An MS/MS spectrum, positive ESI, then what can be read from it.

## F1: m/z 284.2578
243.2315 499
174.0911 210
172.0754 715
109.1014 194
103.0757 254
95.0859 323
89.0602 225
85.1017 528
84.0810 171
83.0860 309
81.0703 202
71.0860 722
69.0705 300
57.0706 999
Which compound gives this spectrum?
Tentative composition C17H34NO2+. Another ion of the same compound would help confirm this. (p = 0.81). tR 38.1 min.
Assigned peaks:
  m/z 243.2315 C15H31O2+
  m/z 109.1014 C8H13+
  m/z 103.0757 C5H11O2+
  m/z 95.0859 C7H11+
  m/z 85.1017 C6H13+
  m/z 83.0860 C6H11+
  m/z 81.0703 C6H9+
  m/z 71.0860 C5H11+
  m/z 69.0705 C5H9+
  m/z 57.0706 C4H9+

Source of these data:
Source given for the study: environmental samples
Run details: method: carboxylic derivatization
Study: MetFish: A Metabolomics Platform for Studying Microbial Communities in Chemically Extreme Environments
